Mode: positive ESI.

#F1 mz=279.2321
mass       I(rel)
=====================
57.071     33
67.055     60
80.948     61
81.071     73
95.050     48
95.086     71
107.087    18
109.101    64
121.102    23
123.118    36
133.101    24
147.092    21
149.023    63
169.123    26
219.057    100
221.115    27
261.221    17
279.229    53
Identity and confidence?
Composition C18H31O2+; not identified further. It comes off at 406 s.
Annotated peaks: 57.071 C4H9+; 67.055 C5H7+; 81.071 C6H9+; 95.050 C6H7O+; 95.086 C7H11+; 107.087 C8H11+; 109.101 C8H13+; 121.102 C9H13+; 123.118 C9H15+; 133.101 C10H13+; 169.123 C10H17O2+; 261.221 C18H29O+ (loss of H2O)

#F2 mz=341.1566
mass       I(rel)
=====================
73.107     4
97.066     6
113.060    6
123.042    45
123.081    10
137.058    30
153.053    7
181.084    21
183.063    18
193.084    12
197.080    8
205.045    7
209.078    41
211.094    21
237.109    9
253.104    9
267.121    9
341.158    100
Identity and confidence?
C15H26NaO7+; most likely C15H26O7 as [M+Na]+. No structure assigned. It comes off at 431 s.
Annotated peaks: 97.066 C6H9O+; 113.060 C6H9O2+; 123.042 C5H8NaO2+; 123.081 C8H11O+; 137.058 C6H10NaO2+; 153.053 C6H10NaO3+; 181.084 C8H14NaO3+; 183.063 C7H12NaO4+; 193.084 C9H14NaO3+; 197.080 C8H14NaO4+; 211.094 C9H16NaO4+; 267.121 C12H20NaO5+ (loss of C3H6O2); 341.158 C15H26NaO7+ precursor

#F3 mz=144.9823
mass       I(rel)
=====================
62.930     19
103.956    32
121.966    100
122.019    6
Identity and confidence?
Reads as inorganic or metal-containing ion. It comes off at 413 s.

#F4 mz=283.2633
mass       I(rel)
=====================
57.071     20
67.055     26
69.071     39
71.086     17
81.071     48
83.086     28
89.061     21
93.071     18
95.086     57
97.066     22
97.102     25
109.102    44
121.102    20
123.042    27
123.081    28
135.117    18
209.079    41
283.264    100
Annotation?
C18H35O2+; most likely C18H34O2 as [M+H]+. No structure assigned. It comes off at 411 s.
Annotated peaks: 57.071 C4H9+; 67.055 C5H7+; 69.071 C5H9+; 71.086 C5H11+; 81.071 C6H9+; 83.086 C6H11+; 93.071 C7H9+; 95.086 C7H11+; 97.066 C6H9O+; 97.102 C7H13+; 109.102 C8H13+; 121.102 C9H13+; 123.081 C8H11O+; 135.117 C10H15+; 283.264 C18H35O2+ precursor

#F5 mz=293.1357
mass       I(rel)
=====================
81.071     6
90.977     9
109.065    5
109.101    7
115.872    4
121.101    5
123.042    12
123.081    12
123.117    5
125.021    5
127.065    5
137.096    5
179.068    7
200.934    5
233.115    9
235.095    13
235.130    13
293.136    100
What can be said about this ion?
Tentative composition C14H22NaO5+. It comes off at 396 s.
Chance of each structure for C14H22O5 [M+Na]+: 13% CC(=O)OCC=C(C)C1OC(=O)C(C)(C)C(O)C1C; 3% CC(=O)OC1C(C)C(=O)OC2C(C)CC(C)OC21C (in silico); 84% none of these
Annotated peaks: 81.071 C6H9+; 109.065 C7H9O+; 109.101 C8H13+; 121.101 C9H13+; 123.042 C5H8NaO2+; 123.081 C8H11O+; 123.117 C9H15+; 125.021 C4H6NaO3+; 137.096 C9H13O+; 179.068 C8H12NaO3+; 233.115 C12H18NaO3+ (loss of C2H4O2); 235.095 C11H16NaO4+ (loss of C3H6O); 235.130 C12H20NaO3+ (loss of C2H2O2); 293.136 C14H22NaO5+ precursor

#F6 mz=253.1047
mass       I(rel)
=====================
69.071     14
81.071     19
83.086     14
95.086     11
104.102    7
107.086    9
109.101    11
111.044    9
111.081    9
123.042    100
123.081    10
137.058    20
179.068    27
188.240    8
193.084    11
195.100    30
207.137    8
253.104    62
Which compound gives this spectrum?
Tentative composition C11H18NaO5+. It comes off at 405 s.
Annotated peaks: 69.071 C5H9+; 81.071 C6H9+; 83.086 C6H11+; 95.086 C7H11+; 107.086 C8H11+; 109.101 C8H13+; 111.044 C6H7O2+; 111.081 C7H11O+; 123.042 C5H8NaO2+; 123.081 C8H11O+; 137.058 C6H10NaO2+; 179.068 C8H12NaO3+ (loss of C3H6O2); 193.084 C9H14NaO3+ (loss of C2H4O2); 195.100 C9H16NaO3+ (loss of C2H2O2); 253.104 C11H18NaO5+ precursor

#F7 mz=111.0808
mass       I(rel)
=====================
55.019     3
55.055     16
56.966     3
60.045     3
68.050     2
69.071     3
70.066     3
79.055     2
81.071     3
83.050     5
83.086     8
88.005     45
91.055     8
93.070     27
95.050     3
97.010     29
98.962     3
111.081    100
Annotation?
C7H11O+; most likely C7H10O as [M+H]+. No structure assigned. It comes off at 412 s.

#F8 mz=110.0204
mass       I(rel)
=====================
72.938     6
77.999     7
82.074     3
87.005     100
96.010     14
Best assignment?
Likely magnesium adduct ion: MgC2H4N3O+. This scan alone may not settle the call. It comes off at 407 s.

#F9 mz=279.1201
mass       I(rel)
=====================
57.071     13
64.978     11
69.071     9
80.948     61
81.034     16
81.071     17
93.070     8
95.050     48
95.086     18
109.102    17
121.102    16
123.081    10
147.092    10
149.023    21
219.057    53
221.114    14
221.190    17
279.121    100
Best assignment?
Small ions: 147.092 C9H11N2+, 123.081 C8H11O+, 121.102 C9H13+, 109.102 C8H13+, 95.086 C7H11+, 95.050 C6H7O+, 93.070 C7H9+, 81.071 C6H9+, 81.034 C5H5O+, 69.071 C5H9+, 57.071 C4H9+. It comes off at 392 s.

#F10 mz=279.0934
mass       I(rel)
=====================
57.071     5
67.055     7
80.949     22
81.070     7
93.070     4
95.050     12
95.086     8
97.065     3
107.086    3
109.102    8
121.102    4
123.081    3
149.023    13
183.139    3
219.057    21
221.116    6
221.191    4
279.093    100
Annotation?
Tentative composition C18H16OP+. This scan alone may not settle the call. It comes off at 408 s.

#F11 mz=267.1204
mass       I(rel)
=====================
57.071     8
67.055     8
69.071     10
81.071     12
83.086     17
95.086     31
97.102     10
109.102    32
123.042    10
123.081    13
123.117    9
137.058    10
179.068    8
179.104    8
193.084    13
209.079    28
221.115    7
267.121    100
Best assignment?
Tentative composition C12H20NaO5+. It comes off at 406 s.
Annotated peaks: 57.071 C4H9+; 67.055 C5H7+; 69.071 C5H9+; 81.071 C6H9+; 83.086 C6H11+; 95.086 C7H11+; 97.102 C7H13+; 109.102 C8H13+; 123.042 C5H8NaO2+; 123.081 C8H11O+; 123.117 C9H15+; 137.058 C6H10NaO2+; 179.068 C8H12NaO3+ (loss of C4H8O2); 179.104 C9H16NaO2+ (loss of C3H4O3); 193.084 C9H14NaO3+ (loss of C3H6O2); 209.079 C9H14NaO4+ (loss of C3H6O); 221.115 C11H18NaO3+ (loss of CH2O2); 267.121 C12H20NaO5+ precursor

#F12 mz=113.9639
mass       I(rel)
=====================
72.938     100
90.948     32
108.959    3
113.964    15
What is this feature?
Likely iron adduct ion: FeC2H4NO+. It comes off at 398 s.

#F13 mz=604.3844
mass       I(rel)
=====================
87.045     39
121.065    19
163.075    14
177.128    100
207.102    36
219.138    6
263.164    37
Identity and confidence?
[M+NH4]+ of C34H50O8, probably Cc1cc(CCC(=O)OCCOCCOCCOC(=O)CCc2cc(C)c(O)c(C(C)(C)C)c2)cc(C(C)(C)C)c1O. It comes off at 428 s.
Chance of each structure for C34H50O8 [M+NH4]+: 85% Cc1cc(CCC(=O)OCCOCCOCCOC(=O)CCc2cc(C)c(O)c(C(C)(C)C)c2)cc(C(C)(C)C)c1O; 15% none of these
Annotated peaks: 87.045 C4H7O2+; 121.065 C8H9O+; 163.075 C10H11O2+; 177.128 C12H17O+; 207.102 C12H15O3+; 219.138 C14H19O2+; 263.164 C16H23O3+

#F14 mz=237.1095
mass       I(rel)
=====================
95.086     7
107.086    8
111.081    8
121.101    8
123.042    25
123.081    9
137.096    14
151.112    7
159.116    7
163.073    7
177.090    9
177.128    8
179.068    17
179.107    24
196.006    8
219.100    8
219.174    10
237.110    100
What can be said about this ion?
C11H18NaO4+; most likely C11H18O4 as [M+Na]+. No structure assigned. It comes off at 410 s.
Annotated peaks: 95.086 C7H11+; 107.086 C8H11+; 111.081 C7H11O+; 121.101 C9H13+; 123.042 C5H8NaO2+; 123.081 C8H11O+; 137.096 C9H13O+; 151.112 C10H15O+ (loss of CH3NaO3); 163.073 C8H12NaO2+ (loss of C3H6O2); 177.090 C9H14NaO2+ (loss of C2H4O2); 179.068 C8H12NaO3+ (loss of C3H6O); 179.107 C11H15O2+ (loss of H3NaO2); 219.100 C11H16NaO3+ (loss of H2O); 237.110 C11H18NaO4+ precursor

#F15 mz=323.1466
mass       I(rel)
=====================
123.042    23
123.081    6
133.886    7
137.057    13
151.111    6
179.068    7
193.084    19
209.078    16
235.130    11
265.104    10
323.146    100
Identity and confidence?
Tentative composition C15H24NaO6+. The call may need more than this one scan. It comes off at 419 s.
Annotated peaks: 123.042 C5H8NaO2+; 123.081 C8H11O+; 137.057 C6H10NaO2+; 179.068 C8H12NaO3+; 193.084 C9H14NaO3+; 323.146 C15H24NaO6+ precursor

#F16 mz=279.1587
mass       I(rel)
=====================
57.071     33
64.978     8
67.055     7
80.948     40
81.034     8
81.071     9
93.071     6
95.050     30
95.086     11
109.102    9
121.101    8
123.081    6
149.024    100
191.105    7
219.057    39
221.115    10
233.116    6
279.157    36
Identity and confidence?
C16H23O4+; most likely C16H22O4 as [M+H]+. No structure assigned. Likely class: Benzene and substituted derivatives. It comes off at 398 s.
Chance of each structure for C16H22O4 [M+H]+: 26% Dibutyl phthalate, CCCCOC(=O)c1ccccc1C(=O)OCCCC; 15% Diisobutyl phthalate, CC(C)COC(=O)c1ccccc1C(=O)OCC(C)C; 7% O=C1CCC2(CC1)OOC1(O2)C2CC3CC(C2)CC1C3; 52% none of these
Annotated peaks: 57.071 C4H9+; 67.055 C5H7+; 81.034 C5H5O+; 81.071 C6H9+; 93.071 C7H9+; 95.050 C6H7O+; 95.086 C7H11+; 109.102 C8H13+; 121.101 C9H13+; 123.081 C8H11O+; 149.024 C8H5O3+; 279.157 C16H23O4+ precursor

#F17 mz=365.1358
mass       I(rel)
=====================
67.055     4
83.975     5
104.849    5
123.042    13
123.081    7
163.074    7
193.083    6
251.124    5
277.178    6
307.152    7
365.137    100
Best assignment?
Tentative composition C20H22NaO5+. It comes off at 388 s.

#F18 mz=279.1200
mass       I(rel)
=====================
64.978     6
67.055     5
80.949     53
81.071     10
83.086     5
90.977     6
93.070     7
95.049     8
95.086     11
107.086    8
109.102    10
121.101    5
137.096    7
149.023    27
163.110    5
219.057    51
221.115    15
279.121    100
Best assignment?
Small ions: 137.096 C9H13O+, 121.101 C9H13+, 109.102 C8H13+, 107.086 C8H11+, 95.086 C7H11+, 95.049 C6H7O+, 93.070 C7H9+, 83.086 C6H11+, 81.071 C6H9+, 67.055 C5H7+. It comes off at 420 s.

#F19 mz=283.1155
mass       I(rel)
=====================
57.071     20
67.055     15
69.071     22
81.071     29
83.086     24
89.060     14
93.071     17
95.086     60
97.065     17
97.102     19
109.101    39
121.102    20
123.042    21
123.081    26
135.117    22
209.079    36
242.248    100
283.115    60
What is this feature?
C12H20NaO6+; most likely C12H20O6 as [M+Na]+. No structure assigned. It comes off at 424 s.
Annotated peaks: 57.071 C4H9+; 67.055 C5H7+; 69.071 C5H9+; 81.071 C6H9+; 83.086 C6H11+; 89.060 C4H9O2+; 93.071 C7H9+; 95.086 C7H11+; 97.065 C6H9O+; 97.102 C7H13+; 109.101 C8H13+; 121.102 C9H13+; 123.042 C5H8NaO2+; 123.081 C8H11O+; 135.117 C10H15+; 209.079 C9H14NaO4+ (loss of C3H6O2); 283.115 C12H20NaO6+ precursor

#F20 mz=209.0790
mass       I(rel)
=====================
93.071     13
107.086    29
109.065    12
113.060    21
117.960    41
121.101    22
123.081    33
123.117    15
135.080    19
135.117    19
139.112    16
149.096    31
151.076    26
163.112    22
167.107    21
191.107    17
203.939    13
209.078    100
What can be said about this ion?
Mass differences fit C2H2O3 to 135.080. Small ions: 109.065 C7H9O+, 107.086 C8H11+, 93.071 C7H9+. It comes off at 389 s.

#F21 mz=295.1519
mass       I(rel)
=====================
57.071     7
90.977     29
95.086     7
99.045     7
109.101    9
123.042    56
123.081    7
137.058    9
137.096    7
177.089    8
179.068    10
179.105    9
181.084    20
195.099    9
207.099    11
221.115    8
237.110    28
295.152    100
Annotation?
Tentative composition C14H24NaO5+. The call may need more than this one scan. It comes off at 416 s.
Chance of each structure for C14H24O5 [M+Na]+: 14% CC(=O)OC1CC(C(C)(C)O)C(OC(C)=O)CC1C; 86% none of these
Annotated peaks: 57.071 C4H9+; 95.086 C7H11+; 99.045 C5H7O2+; 109.101 C8H13+; 123.042 C5H8NaO2+; 123.081 C8H11O+; 137.058 C6H10NaO2+; 137.096 C9H13O+; 177.089 C9H14NaO2+; 179.068 C8H12NaO3+; 179.105 C9H16NaO2+; 181.084 C8H14NaO3+; 207.099 C10H16NaO3+ (loss of C4H8O2); 221.115 C11H18NaO3+ (loss of C3H6O2); 237.110 C11H18NaO4+ (loss of C3H6O); 295.152 C14H24NaO5+ precursor

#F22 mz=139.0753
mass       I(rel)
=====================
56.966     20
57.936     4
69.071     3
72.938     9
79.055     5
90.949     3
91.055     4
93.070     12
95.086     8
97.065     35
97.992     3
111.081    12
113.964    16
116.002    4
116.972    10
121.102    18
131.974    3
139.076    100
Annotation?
Composition C8H11O2+; not identified further. It comes off at 402 s.

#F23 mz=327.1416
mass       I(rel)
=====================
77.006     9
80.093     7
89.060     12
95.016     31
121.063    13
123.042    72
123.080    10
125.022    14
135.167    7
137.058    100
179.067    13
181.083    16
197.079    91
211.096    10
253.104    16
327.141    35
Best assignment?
C14H24NaO7+; most likely C14H24O7 as [M+Na]+. No structure assigned. It comes off at 422 s.
Annotated peaks: 89.060 C4H9O2+; 121.063 C6H10NaO+; 123.042 C5H8NaO2+; 125.022 C4H6NaO3+; 137.058 C6H10NaO2+; 181.083 C8H14NaO3+; 197.079 C8H14NaO4+; 211.096 C9H16NaO4+; 327.141 C14H24NaO7+ precursor

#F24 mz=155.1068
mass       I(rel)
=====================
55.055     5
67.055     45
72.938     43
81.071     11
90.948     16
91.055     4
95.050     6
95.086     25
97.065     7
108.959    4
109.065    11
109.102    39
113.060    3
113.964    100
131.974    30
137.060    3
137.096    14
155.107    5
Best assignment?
C9H15O2+; most likely C9H14O2 as [M+H]+. No structure assigned. Some main peaks are unassigned, so the spectrum may be mixed. It comes off at 424 s.

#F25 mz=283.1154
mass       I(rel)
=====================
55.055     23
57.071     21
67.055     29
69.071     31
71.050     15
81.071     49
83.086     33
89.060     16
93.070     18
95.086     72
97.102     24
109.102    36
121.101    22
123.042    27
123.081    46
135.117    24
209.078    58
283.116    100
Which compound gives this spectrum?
C12H20NaO6+; most likely C12H20O6 as [M+Na]+. No structure assigned. It comes off at 403 s.
Annotated peaks: 55.055 C4H7+; 57.071 C4H9+; 67.055 C5H7+; 69.071 C5H9+; 71.050 C4H7O+; 81.071 C6H9+; 83.086 C6H11+; 89.060 C4H9O2+; 93.070 C7H9+; 95.086 C7H11+; 97.102 C7H13+; 109.102 C8H13+; 121.101 C9H13+; 123.042 C5H8NaO2+; 123.081 C8H11O+; 135.117 C10H15+; 283.116 C12H20NaO6+ precursor

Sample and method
MS platform: Q Exactive
This injection: dose: 10 ug/ml
Study: samples run for paper
Keywords: negative mode
